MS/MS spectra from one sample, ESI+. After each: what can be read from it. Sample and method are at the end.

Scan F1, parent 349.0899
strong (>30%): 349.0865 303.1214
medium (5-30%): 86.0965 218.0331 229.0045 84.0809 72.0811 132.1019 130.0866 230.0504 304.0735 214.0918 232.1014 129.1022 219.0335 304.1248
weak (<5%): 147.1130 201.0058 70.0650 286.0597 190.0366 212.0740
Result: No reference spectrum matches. No confident formula. Small ions: 147.1130 C6H15N2O2+, 132.1019 C6H14NO2+, 130.0866 C6H12NO2+, 129.1022 C6H13N2O+, 86.0965 C5H12N+, 84.0809 C5H10N+, 72.0811 C4H10N+, 70.0650 C4H8N+. Often a marker: 86.0965 (leucine or isoleucine immonium), 84.0809 (lysine or pipecolate immonium); isomers are possible. tR 18 s.

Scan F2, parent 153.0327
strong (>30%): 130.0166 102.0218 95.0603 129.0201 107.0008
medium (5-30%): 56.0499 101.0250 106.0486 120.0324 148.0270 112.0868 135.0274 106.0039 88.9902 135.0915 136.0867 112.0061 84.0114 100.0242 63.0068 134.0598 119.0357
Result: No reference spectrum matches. No confident formula. Small ions: 56.0499 C3H6N+. tR 20 s.

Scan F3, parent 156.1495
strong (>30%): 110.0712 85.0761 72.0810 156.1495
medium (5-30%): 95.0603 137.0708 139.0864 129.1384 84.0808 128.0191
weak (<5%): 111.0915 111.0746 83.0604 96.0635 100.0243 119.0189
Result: Best ion formula, uncertain: C8H18N3+. (p = 0.70). tR 20 s.
Peak formulas, by exact mass: 72.0810 = C4H10N+ (C4H8N2 lost); 83.0604 = C4H7N2+ (C4H11N lost); 84.0808 = C5H10N+ (C3H8N2 lost); 85.0761 = C4H9N2+ (C4H9N lost); 111.0915 = C6H11N2+ (C2H7N lost); 129.1384 = C7H17N2+ (HCN lost); 156.1495 = precursor

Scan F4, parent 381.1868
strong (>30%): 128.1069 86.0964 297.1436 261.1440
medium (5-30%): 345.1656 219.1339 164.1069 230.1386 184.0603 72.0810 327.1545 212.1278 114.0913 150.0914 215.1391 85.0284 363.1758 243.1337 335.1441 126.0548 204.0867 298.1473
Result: Best ion formula, uncertain: C15H29N2O9+. (p = 0.63). tR 22 s.
Peak formulas, by exact mass: 72.0810 = C4H10N+; 85.0284 = C4H5O2+; 86.0964 = C5H12N+; 114.0913 = C6H12NO+; 126.0548 = C6H8NO2+; 128.1069 = C7H14NO+; 150.0914 = C9H12NO+; 164.1069 = C10H14NO+; 184.0603 = C8H10NO4+; 204.0867 = C8H14NO5+; 212.1278 = C11H18NO3+; 215.1391 = C10H19N2O3+; 219.1339 = C9H19N2O4+; 230.1386 = C11H20NO4+; 243.1337 = C11H19N2O4+; 261.1440 = C11H21N2O5+; 297.1436 = C14H21N2O5+ (CH8O4 lost); 327.1545 = C15H23N2O6+ (3 H2O lost); 335.1441 = C13H23N2O8+ (C2H6O lost); 345.1656 = C15H25N2O7+ (2 H2O lost); 363.1758 = C15H27N2O8+ (H2O lost)
Candidates for C15H28N2O9 [M+H]+, with the chance of each: CCC(C)C(NCC1(O)OCC(O)C(O)C1O)C(=O)NC(CO)C(=O)O: 0.09; CC(C)CC(NC1OC(CO)C(O)C(O)C1O)C(=O)NC(CO)C(=O)O (in silico): 0.04; other: 0.87

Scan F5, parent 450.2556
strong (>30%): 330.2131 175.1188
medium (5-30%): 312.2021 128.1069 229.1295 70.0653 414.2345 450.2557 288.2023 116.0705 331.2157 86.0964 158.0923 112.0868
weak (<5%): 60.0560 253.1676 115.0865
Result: C18H36N5O8+; most likely C18H35N5O8 as [M+H]+. No structure assigned. (p = 0.74). tR 26 s.
Peak formulas, by exact mass: 70.0653 = C4H8N+; 86.0964 = C5H12N+; 112.0868 = C5H10N3+; 115.0865 = C5H11N2O+; 116.0705 = C5H10NO2+; 128.1069 = C7H14NO+; 158.0923 = C6H12N3O2+; 175.1188 = C6H15N4O2+; 229.1295 = C9H17N4O3+; 288.2023 = C12H26N5O3+; 330.2131 = C14H28N5O4+; 414.2345 = C18H32N5O6+ (2 H2O lost); 450.2557 = precursor

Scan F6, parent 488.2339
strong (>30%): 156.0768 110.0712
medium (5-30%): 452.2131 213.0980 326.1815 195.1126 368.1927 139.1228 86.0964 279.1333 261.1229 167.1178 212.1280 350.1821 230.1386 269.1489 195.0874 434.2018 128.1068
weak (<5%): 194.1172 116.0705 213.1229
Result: C20H34N5O9+; most likely C20H33N5O9 as [M+H]+. No structure assigned. (p = 0.79). tR 27 s.
Peak formulas, by exact mass: 86.0964 = C5H12N+; 110.0712 = C5H8N3+; 116.0705 = C5H10NO2+; 128.1068 = C7H14NO+; 139.1228 = C8H15N2+; 156.0768 = C6H10N3O2+; 167.1178 = C9H15N2O+; 194.1172 = C11H16NO2+; 195.0874 = C8H11N4O2+; 195.1126 = C10H15N2O2+; 212.1280 = C11H18NO3+; 213.0980 = C8H13N4O3+; 230.1386 = C11H20NO4+; 261.1229 = C14H17N2O3+; 269.1489 = C13H21N2O4+; 279.1333 = C14H19N2O4+; 326.1815 = C14H24N5O4+; 434.2018 = C20H28N5O6+ (3 H2O lost); 452.2131 = C20H30N5O7+ (2 H2O lost)
Candidates for C20H33N5O9 [M+H]+, with the chance of each: CC(C)CC(NCC(=O)C(O)C(O)C(O)CO)C(=O)NCC(=O)NC(Cc1cnc[nH]1)C(=O)O (in silico): 0.11; CCC(C)C(NC(=O)CNCC(=O)C(O)C(O)C(O)CO)C(=O)NC(Cc1cnc[nH]1)C(=O)O (in silico): 0.05; CC(C)CC(NC(=O)CNCC(=O)C(O)C(O)C(O)CO)C(=O)NC(Cc1cnc[nH]1)C(=O)O (in silico): 0.03; other: 0.81

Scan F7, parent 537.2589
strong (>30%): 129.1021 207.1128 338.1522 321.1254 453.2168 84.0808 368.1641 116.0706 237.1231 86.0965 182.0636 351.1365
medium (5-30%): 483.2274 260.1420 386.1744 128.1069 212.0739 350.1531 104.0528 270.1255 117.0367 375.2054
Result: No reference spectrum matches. No confident formula. Neutral losses: 3 H2O to 483.2274, C6H10O5 to 375.2054. Small ions: 129.1021 C6H13N2O+, 128.1069 C7H14NO+, 116.0706 C5H10NO2+, 86.0965 C5H12N+, 84.0808 C5H10N+. Often a marker: 86.0965 (leucine or isoleucine immonium), 84.0808 (lysine or pipecolate immonium); isomers are possible. tR 31 s.

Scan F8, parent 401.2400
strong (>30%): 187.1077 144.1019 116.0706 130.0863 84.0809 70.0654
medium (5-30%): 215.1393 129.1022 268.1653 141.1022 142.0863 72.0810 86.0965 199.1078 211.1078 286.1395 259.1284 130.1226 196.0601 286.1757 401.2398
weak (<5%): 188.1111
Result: Best ion formula, uncertain: C18H33N4O6+. (p = 0.58). tR 33 s.
Peak formulas, by exact mass: 70.0654 = C4H8N+; 72.0810 = C4H10N+; 84.0809 = C5H10N+; 86.0965 = C5H12N+; 116.0706 = C5H10NO2+; 129.1022 = C6H13N2O+; 130.0863 = C6H12NO2+; 130.1226 = C7H16NO+; 141.1022 = C7H13N2O+; 142.0863 = C7H12NO2+; 144.1019 = C7H14NO2+; 187.1077 = C8H15N2O3+; 196.0601 = C9H10NO4+; 199.1078 = C9H15N2O3+; 211.1078 = C10H15N2O3+; 215.1393 = C10H19N2O3+; 259.1284 = C11H19N2O5+; 268.1653 = C13H22N3O3+; 286.1395 = C12H20N3O5+; 286.1757 = C13H24N3O4+; 401.2398 = precursor

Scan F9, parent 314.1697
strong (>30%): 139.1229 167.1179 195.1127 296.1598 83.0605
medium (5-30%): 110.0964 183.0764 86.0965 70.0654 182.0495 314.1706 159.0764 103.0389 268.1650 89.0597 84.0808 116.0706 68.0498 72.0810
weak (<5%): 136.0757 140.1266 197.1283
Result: Best ion formula, uncertain: C14H24N3O5+. (p = 0.80). tR 35 s.
Peak formulas, by exact mass: 68.0498 = C4H6N+; 70.0654 = C4H8N+; 72.0810 = C4H10N+; 83.0605 = C4H7N2+; 84.0808 = C5H10N+; 86.0965 = C5H12N+; 89.0597 = C4H9O2+; 103.0389 = C4H7O3+; 110.0964 = C7H12N+; 116.0706 = C5H10NO2+; 136.0757 = C8H10NO+; 139.1229 = C8H15N2+; 159.0764 = C6H11N2O3+; 167.1179 = C9H15N2O+; 183.0764 = C8H11N2O3+; 195.1127 = C10H15N2O2+; 268.1650 = C13H22N3O3+ (CH2O2 lost); 296.1598 = C14H22N3O4+ (H2O lost); 314.1706 = precursor

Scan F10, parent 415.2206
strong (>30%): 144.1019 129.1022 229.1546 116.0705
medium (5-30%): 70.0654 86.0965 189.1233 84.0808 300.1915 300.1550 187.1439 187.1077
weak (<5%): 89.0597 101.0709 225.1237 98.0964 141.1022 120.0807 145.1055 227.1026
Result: Best ion formula, uncertain: C18H31N4O7+. This scan alone may not settle the call. (p = 0.56). tR 38 s.
Peak formulas, by exact mass: 70.0654 = C4H8N+; 84.0808 = C5H10N+; 86.0965 = C5H12N+; 89.0597 = C4H9O2+; 101.0709 = C4H9N2O+; 116.0705 = C5H10NO2+; 129.1022 = C6H13N2O+; 144.1019 = C7H14NO2+; 187.1077 = C8H15N2O3+; 187.1439 = C9H19N2O2+; 189.1233 = C8H17N2O3+; 229.1546 = C11H21N2O3+; 300.1550 = C13H22N3O5+; 300.1915 = C14H26N3O4+

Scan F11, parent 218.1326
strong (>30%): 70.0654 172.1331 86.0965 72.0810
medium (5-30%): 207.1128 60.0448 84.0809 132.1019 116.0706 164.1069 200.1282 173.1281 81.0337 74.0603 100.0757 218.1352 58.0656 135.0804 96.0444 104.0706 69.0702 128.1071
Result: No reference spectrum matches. No confident formula. Small ions: 128.1071 C7H14NO+, 100.0757 C5H10NO+, 86.0965 C5H12N+, 84.0809 C5H10N+, 74.0603 C3H8NO+, 72.0810 C4H10N+, 70.0654 C4H8N+, 69.0702 C5H9+, 60.0448 C2H6NO+, 58.0656 C3H8N+. Often a marker: 86.0965 (leucine or isoleucine immonium), 84.0809 (lysine or pipecolate immonium), 70.0654 (proline immonium); isomers are possible. tR 39 s.

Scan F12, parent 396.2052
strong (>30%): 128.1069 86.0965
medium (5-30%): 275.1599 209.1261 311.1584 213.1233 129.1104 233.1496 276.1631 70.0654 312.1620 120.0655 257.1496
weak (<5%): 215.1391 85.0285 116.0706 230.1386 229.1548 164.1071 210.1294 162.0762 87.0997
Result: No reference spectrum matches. No confident formula. Small ions: 128.1069 C7H14NO+, 120.0655 C4H10NO3+, 86.0965 C5H12N+, 70.0654 C4H8N+. Often a marker: 86.0965 (leucine or isoleucine immonium); isomers are possible. tR 40 s.

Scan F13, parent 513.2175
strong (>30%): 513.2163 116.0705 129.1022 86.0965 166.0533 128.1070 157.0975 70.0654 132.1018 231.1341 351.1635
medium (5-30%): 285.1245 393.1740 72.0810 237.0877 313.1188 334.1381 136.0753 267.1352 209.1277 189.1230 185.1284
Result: Best ion formula, uncertain: C22H33N4O10+. Another ion of the same compound would help confirm this. (p = 0.78). tR 41 s.
Peak formulas, by exact mass: 70.0654 = C4H8N+; 72.0810 = C4H10N+; 86.0965 = C5H12N+; 116.0705 = C5H10NO2+; 128.1070 = C7H14NO+; 129.1022 = C6H13N2O+; 132.1018 = C6H14NO2+; 136.0753 = C8H10NO+; 157.0975 = C7H13N2O2+; 166.0533 = C11H6N2+•; 185.1284 = C9H17N2O2+; 189.1230 = C8H17N2O3+; 209.1277 = C11H17N2O2+; 231.1341 = C10H19N2O4+; 237.0877 = C11H13N2O4+; 267.1352 = C13H19N2O4+; 285.1245 = C16H17N2O3+; 334.1381 = C16H20N3O5+; 513.2163 = precursor

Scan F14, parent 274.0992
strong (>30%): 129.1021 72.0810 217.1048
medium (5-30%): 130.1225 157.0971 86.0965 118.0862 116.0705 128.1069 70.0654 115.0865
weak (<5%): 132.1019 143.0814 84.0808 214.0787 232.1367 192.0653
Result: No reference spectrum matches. No confident formula. Small ions: 118.0862 C5H12NO2+, 116.0705 C5H10NO2+, 115.0865 C5H11N2O+, 72.0810 C4H10N+, 70.0654 C4H8N+. tR 43 s.

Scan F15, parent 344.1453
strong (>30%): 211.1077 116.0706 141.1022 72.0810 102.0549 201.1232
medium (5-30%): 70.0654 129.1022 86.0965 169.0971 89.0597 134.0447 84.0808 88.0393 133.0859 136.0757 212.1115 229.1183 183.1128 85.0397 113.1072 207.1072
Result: C14H22N3O7+; most likely C14H21N3O7 as [M+H]+. No structure assigned. (p = 0.79). tR 44 s.
Peak formulas, by exact mass: 70.0654 = C4H8N+; 72.0810 = C4H10N+; 84.0808 = C5H10N+; 85.0397 = C3H5N2O+; 86.0965 = C5H12N+; 88.0393 = C3H6NO2+; 89.0597 = C4H9O2+; 102.0549 = C4H8NO2+; 113.1072 = C6H13N2+; 116.0706 = C5H10NO2+; 129.1022 = C6H13N2O+; 134.0447 = C4H8NO4+; 136.0757 = C8H10NO+; 141.1022 = C7H13N2O+; 169.0971 = C8H13N2O2+; 183.1128 = C9H15N2O2+; 201.1232 = C9H17N2O3+; 211.1077 = C10H15N2O3+; 229.1183 = C10H17N2O4+

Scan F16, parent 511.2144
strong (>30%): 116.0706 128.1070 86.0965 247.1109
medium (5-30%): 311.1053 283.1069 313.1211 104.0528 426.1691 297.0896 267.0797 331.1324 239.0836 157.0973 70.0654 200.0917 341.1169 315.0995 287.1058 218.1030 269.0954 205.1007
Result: C20H36N3O10S+; most likely C20H35N3O10S as [M+H]+. No structure assigned. What was isolated is the M+1 isotope of that ion. (p = 0.75). tR 46 s.

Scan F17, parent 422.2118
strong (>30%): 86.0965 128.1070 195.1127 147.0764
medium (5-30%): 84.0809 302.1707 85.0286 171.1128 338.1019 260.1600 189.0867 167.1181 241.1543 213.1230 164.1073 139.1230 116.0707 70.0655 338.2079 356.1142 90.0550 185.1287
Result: Best ion formula, uncertain: C17H32N3O9+. Another ion of the same compound would help confirm this. (p = 0.52). tR 47 s.
Peak formulas, by exact mass: 70.0655 = C4H8N+; 84.0809 = C5H10N+; 85.0286 = C4H5O2+; 86.0965 = C5H12N+; 90.0550 = C3H8NO2+; 116.0707 = C5H10NO2+; 128.1070 = C7H14NO+; 139.1230 = C8H15N2+; 147.0764 = C5H11N2O3+; 164.1073 = C10H14NO+; 167.1181 = C9H15N2O+; 171.1128 = C8H15N2O2+; 185.1287 = C9H17N2O2+; 189.0867 = C7H13N2O4+; 195.1127 = C10H15N2O2+; 213.1230 = C10H17N2O3+; 241.1543 = C12H21N2O3+; 260.1600 = C11H22N3O4+; 302.1707 = C13H24N3O5+

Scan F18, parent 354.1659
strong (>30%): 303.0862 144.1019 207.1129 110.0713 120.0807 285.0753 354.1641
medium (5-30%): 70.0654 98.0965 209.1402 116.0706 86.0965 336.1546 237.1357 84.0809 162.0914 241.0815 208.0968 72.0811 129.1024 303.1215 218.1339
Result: Best ion formula, uncertain: C16H24N3O6+. This scan alone may not settle the call. (p = 0.65). tR 49 s.
Peak formulas, by exact mass: 70.0654 = C4H8N+; 72.0811 = C4H10N+; 84.0809 = C5H10N+; 86.0965 = C5H12N+; 98.0965 = C6H12N+; 110.0713 = C5H8N3+; 116.0706 = C5H10NO2+; 120.0807 = C8H10N+; 129.1024 = C6H13N2O+; 144.1019 = C7H14NO2+; 162.0914 = C10H12NO+; 207.1129 = C11H15N2O2+; 208.0968 = C11H14NO3+; 209.1402 = C12H19NO2+•; 237.1357 = C13H19NO3+•; 241.0815 = C10H13N2O5+; 303.1215 = C15H17N3O4+•; 336.1546 = C16H22N3O5+ (H2O lost); 354.1641 = precursor
Candidates for C16H23N3O6 [M+H]+, with the chance of each: Ser-Thr-Phe, CC(O)C(NC(=O)C(N)CO)C(=O)NC(Cc1ccccc1)C(=O)O: 0.45; other: 0.55

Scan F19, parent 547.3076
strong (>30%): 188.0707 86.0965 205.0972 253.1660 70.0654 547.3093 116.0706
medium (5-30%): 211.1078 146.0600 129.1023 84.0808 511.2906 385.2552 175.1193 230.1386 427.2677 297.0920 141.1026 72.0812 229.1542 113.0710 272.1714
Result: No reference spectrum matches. No confident formula. Neutral losses: C6H10O5 to 385.2552. Small ions: 141.1026 C7H13N2O+, 129.1023 C6H13N2O+, 116.0706 C5H10NO2+, 113.0710 C5H9N2O+, 86.0965 C5H12N+, 84.0808 C5H10N+, 72.0812 C4H10N+, 70.0654 C4H8N+. Often a marker: 86.0965 (leucine or isoleucine immonium), 84.0808 (lysine or pipecolate immonium), 70.0654 (proline immonium); isomers are possible. tR 50 s.

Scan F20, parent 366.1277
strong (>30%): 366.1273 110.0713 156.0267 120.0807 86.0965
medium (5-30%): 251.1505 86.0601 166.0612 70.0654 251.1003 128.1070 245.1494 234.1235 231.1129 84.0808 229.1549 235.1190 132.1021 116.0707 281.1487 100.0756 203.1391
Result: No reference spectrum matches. No confident formula. Small ions: 132.1021 C6H14NO2+, 128.1070 C7H14NO+, 120.0807 C8H10N+, 116.0707 C5H10NO2+, 110.0713 C5H8N3+, 100.0756 C5H10NO+, 86.0965 C5H12N+, 86.0601 C4H8NO+, 84.0808 C5H10N+, 70.0654 C4H8N+. Often a marker: 120.0807 (phenylalanine immonium), 110.0713 (histidine immonium), 86.0965 (leucine or isoleucine immonium); isomers are possible. tR 53 s.

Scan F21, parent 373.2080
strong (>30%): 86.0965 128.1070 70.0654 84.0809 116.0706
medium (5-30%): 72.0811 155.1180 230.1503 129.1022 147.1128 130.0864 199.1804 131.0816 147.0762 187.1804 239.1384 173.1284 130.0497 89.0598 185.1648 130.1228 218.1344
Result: Best ion formula, uncertain: C16H29N4O6+. (p = 0.59). tR 54 s.
Peak formulas, by exact mass: 70.0654 = C4H8N+; 72.0811 = C4H10N+; 84.0809 = C5H10N+; 86.0965 = C5H12N+; 89.0598 = C4H9O2+; 116.0706 = C5H10NO2+; 128.1070 = C7H14NO+; 129.1022 = C6H13N2O+; 130.0497 = C5H8NO3+; 130.0864 = C6H12NO2+; 130.1228 = C7H16NO+; 131.0816 = C5H11N2O2+; 147.0762 = C5H11N2O3+; 147.1128 = C6H15N2O2+; 155.1180 = C8H15N2O+; 173.1284 = C8H17N2O2+; 185.1648 = C10H21N2O+; 187.1804 = C10H23N2O+; 199.1804 = C11H23N2O+; 230.1503 = C10H20N3O3+; 239.1384 = C12H19N2O3+

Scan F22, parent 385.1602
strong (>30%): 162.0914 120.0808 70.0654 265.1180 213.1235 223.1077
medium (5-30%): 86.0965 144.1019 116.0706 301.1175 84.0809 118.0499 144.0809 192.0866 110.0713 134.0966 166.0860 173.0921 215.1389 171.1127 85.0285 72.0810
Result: C17H25N2O8+; most likely C17H24N2O8 as [M+H]+. No structure assigned. (p = 0.75). tR 55 s.
Peak formulas, by exact mass: 70.0654 = C4H8N+; 72.0810 = C4H10N+; 84.0809 = C5H10N+; 85.0285 = C4H5O2+; 86.0965 = C5H12N+; 116.0706 = C5H10NO2+; 118.0499 = C4H8NO3+; 120.0808 = C8H10N+; 134.0966 = C9H12N+; 144.0809 = C10H10N+; 144.1019 = C7H14NO2+; 162.0914 = C10H12NO+; 166.0860 = C9H12NO2+; 171.1127 = C8H15N2O2+; 173.0921 = C7H13N2O3+; 192.0866 = C7H14NO5+; 213.1235 = C10H17N2O3+; 215.1389 = C10H19N2O3+; 223.1077 = C11H15N2O3+; 265.1180 = C13H17N2O4+; 301.1175 = C16H17N2O4+ (CH8O4 lost)

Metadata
Organism: Homo sapiens
Acquired on: Q Exactive
Study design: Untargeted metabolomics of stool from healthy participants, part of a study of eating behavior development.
Sample: extract: ethanol-water (9:1); clinical group: healthy; method: C18 RP-UHPLC, Q Exactive, positive mode; material: stool
Project: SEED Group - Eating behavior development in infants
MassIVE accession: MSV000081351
